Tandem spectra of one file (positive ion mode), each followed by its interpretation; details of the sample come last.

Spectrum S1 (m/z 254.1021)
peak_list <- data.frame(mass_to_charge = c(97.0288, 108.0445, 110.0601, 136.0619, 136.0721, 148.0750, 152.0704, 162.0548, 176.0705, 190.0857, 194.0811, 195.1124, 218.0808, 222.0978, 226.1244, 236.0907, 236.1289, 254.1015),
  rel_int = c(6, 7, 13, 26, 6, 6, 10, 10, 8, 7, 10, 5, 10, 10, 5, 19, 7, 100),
  label = c("C5H5O2+ (loss of C7H11NO3)", "C6H6NO+ (loss of C6H10O4)", "C6H8NO+ (loss of C6H8O4)", NA, NA, "C9H10NO+ (loss of C3H6O4)", "C8H10NO2+ (loss of C4H6O3)", "C9H8NO2+ (loss of C3H8O3)", "C10H10NO2+ (loss of C2H6O3)", "C11H12NO2+ (loss of CH2O2 + H2O)", "C10H12NO3+ (loss of C2H4O2)", NA, "C12H12NO3+ (loss of 2 H2O)", NA, NA, NA, NA, "precursor"))
Result: Best ion formula, uncertain: C12H16NO5+. Eluted at 60 s.

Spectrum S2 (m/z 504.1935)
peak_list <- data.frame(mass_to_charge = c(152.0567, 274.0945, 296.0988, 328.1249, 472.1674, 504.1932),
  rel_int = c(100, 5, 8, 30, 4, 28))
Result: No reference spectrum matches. No confident formula. Eluted at 61 s.

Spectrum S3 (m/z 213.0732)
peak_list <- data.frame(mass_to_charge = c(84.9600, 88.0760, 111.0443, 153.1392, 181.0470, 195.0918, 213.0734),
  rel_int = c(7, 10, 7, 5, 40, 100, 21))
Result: C8H14NaO5+; most likely C8H14O5 as [M+Na]+. No structure assigned. Much of the strong signal is not assigned to this ion. Eluted at 61 s.

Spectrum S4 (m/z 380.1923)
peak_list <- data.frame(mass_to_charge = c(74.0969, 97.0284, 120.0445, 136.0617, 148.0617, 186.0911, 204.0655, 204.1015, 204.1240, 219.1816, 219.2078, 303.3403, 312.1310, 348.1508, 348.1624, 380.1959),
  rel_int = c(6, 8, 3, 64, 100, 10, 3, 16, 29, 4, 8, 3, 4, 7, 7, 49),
  label = c("C4H12N+", "C5H5O2+", NA, "C5H6N5+", "C6H6N5+", "C12H12NO+ (loss of C5H14N4O4)", NA, "C12H14NO2+ (loss of C5H12N4O3)", NA, NA, NA, NA, NA, NA, NA, "precursor"))
Result: C17H26N5O5+; most likely C17H25N5O5 as [M+H]+. No structure assigned. Eluted at 61 s.

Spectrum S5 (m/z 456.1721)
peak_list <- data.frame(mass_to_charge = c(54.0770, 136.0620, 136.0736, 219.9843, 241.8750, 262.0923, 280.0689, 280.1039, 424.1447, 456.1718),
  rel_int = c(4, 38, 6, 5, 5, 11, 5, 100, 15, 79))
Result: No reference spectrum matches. Candidate ion formulas, none certain: C18H26N5O9+ 0.18. Low-mass fragments fit 136.0620 C5H6N5+. Commonly read as 136.0620 (protonated adenine), though other structures fit. Eluted at 61 s.

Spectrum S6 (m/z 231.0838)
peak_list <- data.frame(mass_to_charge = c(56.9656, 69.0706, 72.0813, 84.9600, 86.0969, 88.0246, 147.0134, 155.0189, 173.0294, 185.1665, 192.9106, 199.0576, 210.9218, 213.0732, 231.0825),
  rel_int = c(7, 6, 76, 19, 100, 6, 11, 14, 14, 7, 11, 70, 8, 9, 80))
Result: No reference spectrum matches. No confident formula. Neutral losses: CH4O to 199.0576. Eluted at 62 s.

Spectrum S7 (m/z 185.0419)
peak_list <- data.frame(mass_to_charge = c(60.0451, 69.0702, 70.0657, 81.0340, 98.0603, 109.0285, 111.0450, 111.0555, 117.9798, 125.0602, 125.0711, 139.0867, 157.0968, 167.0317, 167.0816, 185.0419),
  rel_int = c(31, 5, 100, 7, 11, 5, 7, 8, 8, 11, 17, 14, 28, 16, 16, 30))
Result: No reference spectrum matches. No confident formula. Neutral losses: H2O to 167.0317. Low-mass fragments fit 111.0555 C5H7N2O+. Eluted at 63 s.

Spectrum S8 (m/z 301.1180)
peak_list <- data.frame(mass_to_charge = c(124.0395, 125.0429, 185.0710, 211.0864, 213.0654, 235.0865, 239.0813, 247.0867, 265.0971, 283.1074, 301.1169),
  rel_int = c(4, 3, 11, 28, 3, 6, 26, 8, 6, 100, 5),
  label = c(NA, NA, "C11H9N2O+ (loss of C5H8O3)", "C13H11N2O+ (loss of C3H6O3)", NA, "C15H11N2O+ (loss of CH6O3)", "C14H11N2O2+ (loss of C2H6O2)", "C16H11N2O+ (loss of 3 H2O)", "C16H13N2O2+ (loss of 2 H2O)", "C16H15N2O3+ (loss of H2O)", "precursor"))
Result: Tentatively 3,4,5-trihydroxy-1-(9H-pyrido[3,4-b]indol-1-yl)pentan-1-one, O=C(CC(O)C(O)CO)c1nccc2c1[nH]c1ccccc12 (C16H16N2O4, [M+H]+). Likely class: Harmala alkaloids. Eluted at 64 s.
Structure candidates for C16H16N2O4 [M+H]+, most likely first: 3,4,5-trihydroxy-1-(9H-pyrido[3,4-b]indol-1-yl)pentan-1-one, O=C(CC(O)C(O)CO)c1nccc2c1[nH]c1ccccc12, p=64%; 3,4,5-trihydroxy-2-(9H-pyrido[3,4-b]indol-1-yl)pentanal, O=CC(c1nccc2c1[nH]c1ccccc12)C(O)C(O)CO, p=3%; not listed, p=33%

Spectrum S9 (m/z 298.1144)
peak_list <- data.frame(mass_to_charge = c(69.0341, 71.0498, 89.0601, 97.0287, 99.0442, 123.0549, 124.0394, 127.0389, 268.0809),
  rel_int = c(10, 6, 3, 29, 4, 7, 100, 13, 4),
  label = c("C4H5O+", "C4H7O+", NA, "C5H5O2+", NA, "C6H7N2O+ (loss of C5H9N3O4)", "C6H6NO2+ (loss of C5H10N4O3)", "C6H7O3+ (loss of C5H9N5O2)", NA))
Result: Best ion formula, uncertain: C11H16N5O5+. Eluted at 66 s.

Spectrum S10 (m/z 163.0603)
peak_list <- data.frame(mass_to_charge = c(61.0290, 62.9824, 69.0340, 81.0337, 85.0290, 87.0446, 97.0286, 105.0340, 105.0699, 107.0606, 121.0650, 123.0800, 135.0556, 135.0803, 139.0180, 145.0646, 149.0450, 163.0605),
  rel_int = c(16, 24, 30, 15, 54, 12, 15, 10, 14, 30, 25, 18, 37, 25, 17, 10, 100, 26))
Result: Reads as siloxane background ion. Eluted at 66 s.

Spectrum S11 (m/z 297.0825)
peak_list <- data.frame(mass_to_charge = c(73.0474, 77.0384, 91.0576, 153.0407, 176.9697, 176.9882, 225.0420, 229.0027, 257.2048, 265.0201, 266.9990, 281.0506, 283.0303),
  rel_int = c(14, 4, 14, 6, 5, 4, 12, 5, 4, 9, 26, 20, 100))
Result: Probably not a sample metabolite as such: iron adduct ion, FeC10H25O4S+. Eluted at 67 s.

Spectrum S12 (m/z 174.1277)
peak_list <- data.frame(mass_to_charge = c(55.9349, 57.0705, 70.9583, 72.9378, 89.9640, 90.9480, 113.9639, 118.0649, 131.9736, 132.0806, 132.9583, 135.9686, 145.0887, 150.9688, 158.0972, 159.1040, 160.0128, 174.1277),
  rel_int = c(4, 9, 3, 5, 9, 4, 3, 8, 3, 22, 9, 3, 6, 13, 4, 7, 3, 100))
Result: Tentatively 2,2,4-Trimethyl-1,2-dihydroquinoline, CC1=CC(C)(C)Nc2ccccc21 (C12H15N, [M+H]+). Eluted at 69 s.

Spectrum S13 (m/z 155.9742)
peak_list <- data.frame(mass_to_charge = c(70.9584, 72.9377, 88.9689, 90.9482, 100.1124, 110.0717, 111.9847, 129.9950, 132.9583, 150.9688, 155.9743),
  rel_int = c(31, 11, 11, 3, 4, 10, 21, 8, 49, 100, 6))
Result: Reads as inorganic or metal-containing ion. Eluted at 70 s.

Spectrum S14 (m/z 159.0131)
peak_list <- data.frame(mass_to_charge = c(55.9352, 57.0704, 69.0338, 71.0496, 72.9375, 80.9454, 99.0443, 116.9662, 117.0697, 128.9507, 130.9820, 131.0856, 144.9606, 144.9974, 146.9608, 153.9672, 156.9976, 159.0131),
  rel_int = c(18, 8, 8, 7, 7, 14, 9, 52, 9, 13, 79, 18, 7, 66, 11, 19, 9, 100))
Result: Reads as inorganic or metal-containing ion. Eluted at 70 s.

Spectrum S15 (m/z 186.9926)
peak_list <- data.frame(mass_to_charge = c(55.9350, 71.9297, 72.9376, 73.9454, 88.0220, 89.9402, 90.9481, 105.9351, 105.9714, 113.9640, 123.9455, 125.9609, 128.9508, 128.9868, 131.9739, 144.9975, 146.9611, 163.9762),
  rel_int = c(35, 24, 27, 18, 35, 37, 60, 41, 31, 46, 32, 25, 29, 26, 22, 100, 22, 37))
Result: Reads as inorganic or metal-containing ion. Eluted at 71 s.

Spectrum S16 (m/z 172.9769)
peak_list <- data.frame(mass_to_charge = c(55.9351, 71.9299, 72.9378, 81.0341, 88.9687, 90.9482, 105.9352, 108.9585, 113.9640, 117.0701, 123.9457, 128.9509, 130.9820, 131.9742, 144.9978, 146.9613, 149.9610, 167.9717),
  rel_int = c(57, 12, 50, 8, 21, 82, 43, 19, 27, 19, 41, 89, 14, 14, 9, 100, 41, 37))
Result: Reads as inorganic or metal-containing ion. Eluted at 75 s.

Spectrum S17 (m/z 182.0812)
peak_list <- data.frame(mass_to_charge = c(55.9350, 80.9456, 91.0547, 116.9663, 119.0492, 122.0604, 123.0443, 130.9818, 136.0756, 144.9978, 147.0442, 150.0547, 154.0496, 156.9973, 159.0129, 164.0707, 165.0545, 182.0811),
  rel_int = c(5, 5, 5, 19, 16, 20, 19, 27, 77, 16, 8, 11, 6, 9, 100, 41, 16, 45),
  label = c(NA, NA, "C7H7+ benzyl/tropylium", NA, "C8H7O+ (loss of CH5NO2)", "C7H8NO+ (loss of C2H4O2)", "C7H7O2+ (loss of C2H5NO)", NA, "C8H10NO+ tyrosine immonium", NA, "C9H7O2+ (loss of H2O + NH3)", "C8H8NO2+ (loss of CH4O)", "C7H8NO3+ (loss of C2H4)", NA, NA, "C9H10NO2+ (loss of H2O)", "C9H9O3+ (loss of NH3)", "precursor"))
Result: [M+H]+ of C9H11NO3, probably Tyrosine, NC(Cc1ccc(O)cc1)C(=O)O. Likely class: Carboxylic acids and derivatives. Eluted at 75 s.
Structure candidates for C9H11NO3 [M+H]+, most likely first: Tyrosine, NC(Cc1ccc(O)cc1)C(=O)O, p=83%; not listed, p=17%

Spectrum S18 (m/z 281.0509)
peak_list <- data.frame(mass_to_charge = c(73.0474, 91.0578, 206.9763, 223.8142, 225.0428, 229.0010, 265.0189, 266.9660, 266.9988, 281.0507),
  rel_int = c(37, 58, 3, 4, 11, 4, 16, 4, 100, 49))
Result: Reads as siloxane background ion. Eluted at 76 s.

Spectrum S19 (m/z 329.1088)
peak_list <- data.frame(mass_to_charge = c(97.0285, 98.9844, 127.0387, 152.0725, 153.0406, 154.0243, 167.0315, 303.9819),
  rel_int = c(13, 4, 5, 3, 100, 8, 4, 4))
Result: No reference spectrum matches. Candidate ion formulas, none certain: C12H17N4O7+ 0.31. Low-mass fragments fit 127.0387 C6H7O3+, 97.0285 C5H5O2+. Eluted at 77 s.

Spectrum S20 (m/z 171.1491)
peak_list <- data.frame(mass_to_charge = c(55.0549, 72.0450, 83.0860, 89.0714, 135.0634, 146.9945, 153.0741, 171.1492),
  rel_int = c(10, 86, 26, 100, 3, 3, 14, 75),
  label = c("C4H7+ (loss of C5H12N2O)", "C3H6NO+ (loss of C6H13N)", "C6H11+ (loss of C3H8N2O)", "C3H9N2O+ (loss of C6H10)", NA, NA, NA, "precursor"))
Result: C9H19N2O+; most likely C9H18N2O as [M+H]+. No structure assigned. Eluted at 78 s.
Structure candidates for C9H18N2O [M+H]+, most likely first: 3-Cyclohexyl-1,1-dimethylurea, CN(C)C(=O)NC1CCCCC1, p=27%; not listed, p=73%

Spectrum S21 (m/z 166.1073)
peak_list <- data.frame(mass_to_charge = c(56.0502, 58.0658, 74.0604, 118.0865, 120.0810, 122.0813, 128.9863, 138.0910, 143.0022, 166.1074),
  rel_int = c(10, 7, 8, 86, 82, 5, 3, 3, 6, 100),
  label = c("C3H6N+ (loss of C3H10O4)", "C3H8N+ (loss of C3H8O4)", "C3H8NO+ (loss of C3H8O3)", "C5H12NO2+ (loss of CH4O2)", NA, "C4H12NO3+ (loss of C2H4O)", NA, NA, NA, "precursor"))
Result: Best ion formula, uncertain: C6H16NO4+. This spectrum alone may not be enough to confirm it. Eluted at 79 s.
Structure candidates for C6H15NO4 [M+H]+, most likely first: 2-hydroxy-N,N-bis(2-hydroxyethyl)ethanamine oxide, [O-][N+](CCO)(CCO)CCO, p=44%; not listed, p=56%

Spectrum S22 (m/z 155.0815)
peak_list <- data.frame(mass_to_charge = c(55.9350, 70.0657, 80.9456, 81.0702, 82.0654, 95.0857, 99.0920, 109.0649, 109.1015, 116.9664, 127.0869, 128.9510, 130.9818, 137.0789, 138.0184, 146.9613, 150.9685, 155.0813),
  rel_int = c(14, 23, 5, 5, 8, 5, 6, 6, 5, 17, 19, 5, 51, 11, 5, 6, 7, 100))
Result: Best ion formula, uncertain: C7H11N2O2+. Eluted at 80 s.

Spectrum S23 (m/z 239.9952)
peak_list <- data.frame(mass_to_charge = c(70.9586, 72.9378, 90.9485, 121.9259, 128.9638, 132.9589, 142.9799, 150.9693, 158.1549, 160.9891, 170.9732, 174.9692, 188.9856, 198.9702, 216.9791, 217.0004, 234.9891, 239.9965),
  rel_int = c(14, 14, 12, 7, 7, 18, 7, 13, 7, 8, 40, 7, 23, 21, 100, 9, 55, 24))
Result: Reads as inorganic or metal-containing ion. Eluted at 82 s.

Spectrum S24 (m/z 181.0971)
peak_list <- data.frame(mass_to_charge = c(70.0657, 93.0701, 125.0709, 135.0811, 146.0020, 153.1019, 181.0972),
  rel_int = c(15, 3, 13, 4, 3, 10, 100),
  label = c("C4H8N+ (loss of C5H5NO2)", "C7H9+ (loss of C2H4N2O2)", "C6H9N2O+ (loss of C3H4O)", NA, NA, "C8H13N2O+ (loss of CO)", "precursor"))
Result: Best ion formula, uncertain: C9H13N2O2+. A better scan would help confirm this. Eluted at 84 s.

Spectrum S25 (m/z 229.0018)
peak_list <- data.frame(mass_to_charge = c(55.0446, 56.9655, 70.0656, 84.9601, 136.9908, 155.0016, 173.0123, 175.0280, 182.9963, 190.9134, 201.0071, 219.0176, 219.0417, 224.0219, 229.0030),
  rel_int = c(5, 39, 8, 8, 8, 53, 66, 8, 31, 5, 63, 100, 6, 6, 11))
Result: Reads as metal adduct ion. Eluted at 85 s.

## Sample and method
Source: Botrytis cinerea
Mass spectrometer: Q Exactive HF
This injection: method: native metabolomics, Q Exactive HF; treatment: monoculture
Data set: 20220712- Native metabolomics
Repository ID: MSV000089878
